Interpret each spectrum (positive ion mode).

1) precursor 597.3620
81.0703 [15] (C6H9+); 93.0710 [11] (C7H9+); 97.1020 [17] (C7H13+); 104.1073 [12]; 107.0860 [17] (C8H11+); 109.1018 [18] (C8H13+); 113.9073 [9]; 117.0709 [11] (C9H9+); 121.1014 [13] (C9H13+); 125.0969 [24] (C8H13O+); 145.0288 [11] (C9H5O2+); 211.0954 [27] (C9H16NaO4+); 251.2850 [12]; 267.1221 [29]; 335.2212 [21]; 337.2729 [14]; 353.2301 [151] (C18H34NaO5+); 409.2568 [120] (C21H38NaO6+); 439.2336 [18] (C21H36NaO8+); 597.3621 [1000] (C30H54NaO10+ precursor)
Annotation: Likely formula C30H54O10 ([M+Na]+, ion C30H54NaO10+). RT 460 s.

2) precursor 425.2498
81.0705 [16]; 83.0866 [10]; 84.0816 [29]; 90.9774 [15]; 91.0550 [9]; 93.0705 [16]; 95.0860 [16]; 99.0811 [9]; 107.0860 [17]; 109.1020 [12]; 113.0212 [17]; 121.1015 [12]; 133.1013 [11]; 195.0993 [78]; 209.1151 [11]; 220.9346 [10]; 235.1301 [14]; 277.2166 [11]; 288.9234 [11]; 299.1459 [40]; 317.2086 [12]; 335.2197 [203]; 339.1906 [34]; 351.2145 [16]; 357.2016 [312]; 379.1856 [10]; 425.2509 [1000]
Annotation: Likely formula C21H38O7 ([M+Na]+, ion C21H38NaO7+). RT 441 s.

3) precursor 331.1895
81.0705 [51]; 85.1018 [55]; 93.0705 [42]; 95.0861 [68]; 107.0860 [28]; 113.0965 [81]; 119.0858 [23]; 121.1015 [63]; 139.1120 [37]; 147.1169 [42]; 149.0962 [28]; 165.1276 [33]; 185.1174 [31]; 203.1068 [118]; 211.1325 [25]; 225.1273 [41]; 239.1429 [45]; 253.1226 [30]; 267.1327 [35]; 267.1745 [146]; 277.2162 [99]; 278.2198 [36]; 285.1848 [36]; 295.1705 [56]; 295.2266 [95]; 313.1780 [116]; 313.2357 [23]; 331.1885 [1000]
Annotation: Losses from the precursor: CH2O2 to 285.1848, CH2O2 + H2O to 267.1745. Fragments with one fitting formula: 147.1169 C11H15+, 121.1015 C9H13+, 119.0858 C9H11+, 113.0965 C7H13O+, 107.0860 C8H11+, 95.0861 C7H11+, 93.0705 C7H9+, 85.1018 C6H13+, 81.0705 C6H9+. RT 436 s.

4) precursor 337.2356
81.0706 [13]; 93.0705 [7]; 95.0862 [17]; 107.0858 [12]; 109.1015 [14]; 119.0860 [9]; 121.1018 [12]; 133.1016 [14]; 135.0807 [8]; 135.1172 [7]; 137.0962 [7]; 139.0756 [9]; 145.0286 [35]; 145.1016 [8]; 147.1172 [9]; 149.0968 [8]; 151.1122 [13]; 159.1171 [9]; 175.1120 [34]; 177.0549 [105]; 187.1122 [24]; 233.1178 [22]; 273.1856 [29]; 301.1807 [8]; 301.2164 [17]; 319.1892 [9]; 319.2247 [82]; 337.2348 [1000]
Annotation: Tentative composition C18H34NaO4+. RT 446 s.

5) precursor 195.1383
79.0549 [348] (C6H7+); 81.0706 [872] (C6H9+); 83.0861 [114] (C6H11+); 91.0548 [212] (C7H7+); 93.0705 [621] (C7H9+); 95.0498 [95] (C6H7O+); 95.0861 [300] (C7H11+); 97.0655 [153] (C6H9O+); 105.0705 [101] (C8H9+); 107.0860 [391] (C8H11+); 109.9590 [174]; 111.0810 [84] (C7H11O+); 117.0340 [97]; 117.0699 [127] (C9H9+); 121.0651 [81] (C8H9O+); 121.1017 [223] (C9H13+); 131.0859 [144] (C10H11+); 133.1014 [257] (C10H13+); 135.1172 [523] (C10H15+); 138.0664 [482]; 145.0286 [660]; 149.0597 [105]; 149.0962 [79] (C10H13O+); 149.1326 [320] (C11H17+); 159.1169 [322] (C12H15+); 177.0548 [1000]; 177.1274 [200] (C12H17O+); 195.1357 [212]
Annotation: The ion is C12H19O2+. RT 439 s.

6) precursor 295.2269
79.0549 [200] (C6H7+); 81.0706 [386] (C6H9+); 83.0862 [169] (C6H11+); 91.0548 [139] (C7H7+); 93.0705 [335] (C7H9+); 95.0861 [312] (C7H11+); 97.1017 [227] (C7H13+); 99.0810 [221] (C6H11O+); 105.0704 [150] (C8H9+); 107.0860 [312] (C8H11+); 109.1017 [280] (C8H13+); 119.0859 [168] (C9H11+); 121.1015 [273] (C9H13+); 125.0964 [249] (C8H13O+); 133.1014 [194] (C10H13+); 135.1171 [251] (C10H15+); 137.0963 [114] (C9H13O+); 147.1170 [175] (C11H15+); 149.1327 [171] (C11H17+); 151.1119 [311] (C10H15O+); 161.1326 [165] (C12H17+); 163.1119 [149] (C11H15O+); 179.1434 [105] (C12H19O+); 189.1123 [112]; 241.1955 [104] (C18H25+); 259.2058 [187] (C18H27O+); 277.2163 [1000] (C18H29O2+); 295.2263 [500] (C18H31O3+ precursor)
Annotation: Likely formula C18H30O3 ([M+H]+, ion C18H31O3+). Likely class: Fatty Acyls. RT 451 s.

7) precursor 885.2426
81.0343 [19]; 86.0971 [20]; 89.0395 [21]; 99.0450 [17]; 109.0294 [46] (C6H5O2+); 117.0344 [58] (C8H5O+); 127.0398 [27] (C6H7O3+); 145.0286 [256] (C9H5O2+); 149.0217 [64] (C6H6NaO3+); 149.0604 [18]; 169.0505 [47] (C8H9O4+); 177.0550 [527] (C10H9O3+); 184.0748 [24]; 186.0557 [16]; 199.0368 [166] (C10H8NaO3+); 259.0610 [25] (C14H11O5+); 329.0854 [40] (C12H18NaO9+); 343.0796 [537] (C16H16NaO7+); 358.9933 [17]; 385.0934 [50] (C20H17O8+); 403.1009 [17]; 574.1370 [19]; 579.1473 [57] (C28H28NaO12+); 597.1613 [56]; 885.2437 [1000] (C40H46NaO21+ precursor)
Annotation: Tentatively COc1cc(C=CC(=O)OCC2OC(COC(C)=O)(OC3OC(COC(C)=O)C(OC(C)=O)C(O)C3OC(C)=O)C(OC(=O)C=Cc3ccc(O)c(OC)c3)C2O)ccc1O or a related isomer (C40H46O21, [M+Na]+). Likely class: Carboxylic acids and derivatives. RT 430 s.
Chance of each structure for C40H46O21 [M+Na]+: 53% COc1cc(C=CC(=O)OCC2OC(COC(C)=O)(OC3OC(COC(C)=O)C(OC(C)=O)C(O)C3OC(C)=O)C(OC(=O)C=Cc3ccc(O)c(OC)c3)C2O)ccc1O; 10% COc1cc(C=CC(=O)OCC2OC(COC(C)=O)(OC3OC(COC(C)=O)C(OC(C)=O)C(OC(C)=O)C3O)C(OC(=O)C=Cc3ccc(O)c(OC)c3)C2O)ccc1O; 8% COc1cc(C=CC(=O)OCC2OC(COC(C)=O)(OC3OC(COC(C)=O)C(O)C(OC(C)=O)C3OC(C)=O)C(OC(=O)C=Cc3ccc(O)c(OC)c3)C2O)ccc1O; 5% COc1cc(C=CC(=O)OCC2OC(CO)(OC3OC(COC(C)=O)C(OC(C)=O)C(OC(C)=O)C3OC(C)=O)C(OC(=O)C=Cc3ccc(O)c(OC)c3)C2O)ccc1O; 24% other

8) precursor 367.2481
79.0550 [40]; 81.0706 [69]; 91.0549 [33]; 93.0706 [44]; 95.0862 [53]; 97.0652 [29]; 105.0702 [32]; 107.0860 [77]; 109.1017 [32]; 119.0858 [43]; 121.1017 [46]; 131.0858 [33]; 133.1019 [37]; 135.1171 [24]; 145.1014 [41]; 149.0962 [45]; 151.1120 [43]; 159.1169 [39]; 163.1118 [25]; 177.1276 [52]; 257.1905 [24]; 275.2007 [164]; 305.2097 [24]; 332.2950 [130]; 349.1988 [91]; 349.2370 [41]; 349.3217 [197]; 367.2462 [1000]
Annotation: Losses from the precursor: H2O to 349.2370. Fragments with one fitting formula: 159.1169 C12H15+, 145.1014 C11H13+, 135.1171 C10H15+, 133.1019 C10H13+, 131.0858 C10H11+, 121.1017 C9H13+, 119.0858 C9H11+, 109.1017 C8H13+, 107.0860 C8H11+, 105.0702 C8H9+, 97.0652 C6H9O+, 95.0862 C7H11+, 93.0706 C7H9+, 91.0549 C7H7+, 81.0706 C6H9+, 79.0550 C6H7+. Commonly read as 91.0549 (benzyl or tropylium), though other structures fit. RT 428 s.

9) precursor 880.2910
109.0289 [164] (C6H5O2+); 127.0393 [78] (C6H7O3+); 145.0286 [193] (C9H5O2+); 169.0497 [141] (C8H9O4+); 177.0548 [1000] (C10H9O3+); 303.0863 [48] (C16H15O6+); 345.0972 [55] (C18H17O7+)
Annotation: Tentatively COc1cc(C=CC(=O)OCC2OC(COC(C)=O)(OC3OC(COC(C)=O)C(O)C(OC(C)=O)C3OC(C)=O)C(OC(=O)C=Cc3ccc(O)c(OC)c3)C2O)ccc1O or a related isomer (C40H46O21, [M+NH4]+). Likely class: Carboxylic acids and derivatives. RT 427 s.
Chance of each structure for C40H46O21 [M+NH4]+: 30% COc1cc(C=CC(=O)OCC2OC(COC(C)=O)(OC3OC(COC(C)=O)C(OC(C)=O)C(O)C3OC(C)=O)C(OC(=O)C=Cc3ccc(O)c(OC)c3)C2O)ccc1O; 19% COc1cc(C=CC(=O)OCC2OC(COC(C)=O)(OC3OC(COC(C)=O)C(O)C(OC(C)=O)C3OC(C)=O)C(OC(=O)C=Cc3ccc(O)c(OC)c3)C2O)ccc1O; 9% COc1cc(C=CC(=O)OCC2OC(COC(C)=O)(OC3OC(COC(C)=O)C(OC(C)=O)C(OC(C)=O)C3O)C(OC(=O)C=Cc3ccc(O)c(OC)c3)C2O)ccc1O; 42% other

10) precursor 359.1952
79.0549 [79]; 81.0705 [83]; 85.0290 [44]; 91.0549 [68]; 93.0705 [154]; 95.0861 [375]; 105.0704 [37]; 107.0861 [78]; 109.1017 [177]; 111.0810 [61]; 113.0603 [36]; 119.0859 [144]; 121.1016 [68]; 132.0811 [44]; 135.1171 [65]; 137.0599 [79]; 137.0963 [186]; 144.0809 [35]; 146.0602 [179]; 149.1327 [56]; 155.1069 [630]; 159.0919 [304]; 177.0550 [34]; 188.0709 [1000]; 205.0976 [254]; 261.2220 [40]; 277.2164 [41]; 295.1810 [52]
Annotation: Fragments with one fitting formula: 159.0919 C10H11N2+, 149.1327 C11H17+, 135.1171 C10H15+, 121.1016 C9H13+, 119.0859 C9H11+, 111.0810 C7H11O+, 109.1017 C8H13+, 107.0861 C8H11+, 95.0861 C7H11+, 93.0705 C7H9+, 91.0549 C7H7+, 81.0705 C6H9+, 79.0549 C6H7+. Commonly read as 159.0919 (tryptophan immonium), though other structures fit. Ranked ion formulas (unconfirmed): C20H27N2O4+, score 0.42. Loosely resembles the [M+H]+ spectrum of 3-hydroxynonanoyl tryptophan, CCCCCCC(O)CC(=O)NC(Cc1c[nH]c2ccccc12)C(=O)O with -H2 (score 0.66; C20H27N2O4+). RT 433 s.

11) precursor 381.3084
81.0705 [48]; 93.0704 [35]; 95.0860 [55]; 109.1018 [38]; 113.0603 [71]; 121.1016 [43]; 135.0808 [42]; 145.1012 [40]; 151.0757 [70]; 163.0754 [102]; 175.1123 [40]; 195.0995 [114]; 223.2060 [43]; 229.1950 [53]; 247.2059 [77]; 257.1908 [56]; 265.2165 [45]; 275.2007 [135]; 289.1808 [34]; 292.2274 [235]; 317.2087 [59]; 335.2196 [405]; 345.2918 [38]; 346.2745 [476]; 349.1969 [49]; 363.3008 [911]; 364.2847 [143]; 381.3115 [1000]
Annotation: Fragments with one fitting formula: 113.0603 C6H9O2+, 95.0860 C7H11+, 81.0705 C6H9+. RT 431 s.

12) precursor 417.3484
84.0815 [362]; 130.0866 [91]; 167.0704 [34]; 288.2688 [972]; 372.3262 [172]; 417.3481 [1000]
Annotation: Losses from the precursor: CH3NO to 372.3262. Ranked ion formulas (unconfirmed): C26H45N2O2+, score 0.89. Top candidate: [M+H]+ of C26H44N2O2. If C26H45N2O2+: main product ions: 372.3262 C25H42NO+, 288.2688 C20H34N+, 130.0866 C6H12NO2+, 84.0815 C5H10N+. RT 425 s.

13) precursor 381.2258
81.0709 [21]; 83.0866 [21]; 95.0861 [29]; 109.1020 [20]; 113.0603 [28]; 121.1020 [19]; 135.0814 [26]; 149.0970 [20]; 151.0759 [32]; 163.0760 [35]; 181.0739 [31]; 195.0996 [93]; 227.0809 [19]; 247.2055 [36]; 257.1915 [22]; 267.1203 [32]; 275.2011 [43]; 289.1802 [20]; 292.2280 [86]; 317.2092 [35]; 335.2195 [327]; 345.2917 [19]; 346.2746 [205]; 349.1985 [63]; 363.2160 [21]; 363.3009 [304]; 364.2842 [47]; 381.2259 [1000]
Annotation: Losses from the precursor: CH2O2 to 335.2195, CH2O2 + H2O to 317.2092. Fragments with one fitting formula: 149.0970 C10H13O+, 135.0814 C9H11O+, 121.1020 C9H13+, 113.0603 C6H9O2+, 109.1020 C8H13+, 95.0861 C7H11+, 83.0866 C6H11+, 81.0709 C6H9+. RT 433 s.

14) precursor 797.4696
85.0291 [292] (C4H5O2+); 95.0862 [361] (C7H11+); 97.0290 [182] (C5H5O2+); 107.0861 [187] (C8H11+); 109.1017 [338] (C8H13+); 119.0859 [180] (C9H11+); 121.1016 [202] (C9H13+); 127.0393 [190] (C6H7O3+); 133.1014 [208] (C10H13+); 135.1171 [211] (C10H15+); 141.0184 [1000] (C6H5O4+); 145.0498 [227] (C6H9O4+); 147.1171 [195] (C11H15+); 149.1327 [218] (C11H17+); 159.0291 [191] (C6H7O5+); 161.1326 [206] (C12H17+); 163.0603 [242] (C6H11O5+); 163.1483 [216] (C12H19+); 175.1484 [205] (C13H19+); 177.1640 [228] (C13H21+); 189.1640 [256] (C14H21+); 201.1640 [193] (C15H21+); 203.1797 [447] (C15H23+); 215.1797 [189] (C16H23+); 217.1953 [236] (C16H25+); 229.1952 [190] (C17H25+); 423.3625 [746] (C30H47O+); 441.3732 [454] (C30H49O2+)
Annotation: Tentatively Soyasaponin III, CC1(C)CC(O)C2(C)CCC3(C)C(=CCC4C5(C)CCC(OC6OC(C(=O)O)C(O)C(O)C6OC6OC(CO)C(O)C(O)C6O)C(C)(CO)C5CCC43C)C2C1 or a related isomer (C42H68O14, [M+H]+). RT 455 s.
Chance of each structure for C42H68O14 [M+H]+: 29% Soyasaponin III, CC1(C)CC(O)C2(C)CCC3(C)C(=CCC4C5(C)CCC(OC6OC(C(=O)O)C(O)C(O)C6OC6OC(CO)C(O)C(O)C6O)C(C)(CO)C5CCC43C)C2C1; 71% other

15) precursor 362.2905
79.0550 [193] (C6H7+); 81.0706 [798] (C6H9+); 83.0862 [179] (C6H11+); 91.0547 [150] (C7H7+); 93.0705 [364] (C7H9+); 95.0861 [336] (C7H11+); 97.1017 [290] (C7H13+); 99.0810 [225] (C6H11O+); 107.0860 [222] (C8H11+); 109.1018 [419] (C8H13+); 123.1172 [196] (C9H15+); 125.0964 [323] (C8H13O+); 133.1013 [172] (C10H13+); 135.1173 [379] (C10H15+); 149.1329 [401] (C11H17+); 151.1125 [230] (C10H15O+); 155.1068 [590] (C9H15O2+); 155.1433 [798] (C10H19O+); 159.1173 [308] (C12H15+); 161.1326 [152] (C12H17+); 173.1175 [1000] (C9H17O3+); 177.1277 [290] (C12H17O+); 189.1120 [333] (C9H17O4+); 195.1381 [722] (C12H19O2+); 209.1543 [168]; 213.1487 [164]; 227.1644 [951]; 277.2166 [593] (C18H29O2+)
Annotation: A weak lead: FA 19:1;O3, C19H36O5, [M+NH4]+. RT 440 s.

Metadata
Source: Mus musculus
Instrument: Q Exactive
Study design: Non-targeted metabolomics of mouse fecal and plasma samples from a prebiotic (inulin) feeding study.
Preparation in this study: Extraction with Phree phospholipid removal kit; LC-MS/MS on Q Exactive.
Treatment: inulin prebiotic
Extract: Phree phospholipid removal kit
Dataset: Plasma and Fecal Samples
Repository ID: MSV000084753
